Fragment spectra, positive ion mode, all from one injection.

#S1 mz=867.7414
67.0546:51 C5H7+,69.0704:34 C5H9+,71.0860:51 C5H11+,81.0701:80 C6H9+,83.0856:63 C6H11+,85.1013:44 C6H13+,91.9519:196,95.0857:104 C7H11+,97.1014:50 C7H13+,109.1017:66 C8H13+,121.1015:72 C9H13+,123.1171:66 C9H15+,135.1177:58 C10H15+,333.2938:40,563.5042:67,585.4849:77 C36H66NaO4+,589.5190:64,611.5021:128 C38H68NaO4+,867.7450:999 C54H100NaO6+ (precursor)
Result: Ion formula C54H100NaO6+; adduct and structure open. Class: Glycerolipids. Another ion of the same compound would help confirm this. (p = 0.97). Retention time: 1261 s. Collision energy 27.5.

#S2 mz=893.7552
62.0869:29,71.0858:42 C5H11+,81.0703:62 C6H9+,83.0855:45 C6H11+,91.9500:159,95.0859:84 C7H11+,97.1018:36 C7H13+,109.1019:42 C8H13+,117.9763:35,123.0963:32,164.0480:36 C9H8O3+•,248.1275:34,519.4102:39 C32H55O5+,589.5195:95,591.5354:48,601.5167:65,611.4977:117,613.5196:94,623.5008:92 C39H68NaO4+,893.7601:999 C56H102NaO6+ (precursor)
Result: Tentative composition C56H102NaO6+. Class: Glycerolipids. (p = 0.85). Retention time: 1261 s. Collision energy 27.5.

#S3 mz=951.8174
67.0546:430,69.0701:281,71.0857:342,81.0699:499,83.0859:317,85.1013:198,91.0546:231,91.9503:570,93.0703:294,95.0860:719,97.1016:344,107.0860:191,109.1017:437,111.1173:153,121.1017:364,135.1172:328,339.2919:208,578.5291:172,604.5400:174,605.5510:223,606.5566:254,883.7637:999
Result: Tentative composition C61H108NO6+. Class: Glycerolipids. The selected precursor is its M+1 isotope peak. (p = 0.90). Retention time: 1261 s. Collision energy 27.5.

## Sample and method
MS platform: Thermo Q Exactive Orbitrap
Run type: pooled QC
Sample metadata: material: Blood (plasma); chromatography: Reversed phase; Thermo Acclaim C30 (150 x 2.1mm,3um)
Data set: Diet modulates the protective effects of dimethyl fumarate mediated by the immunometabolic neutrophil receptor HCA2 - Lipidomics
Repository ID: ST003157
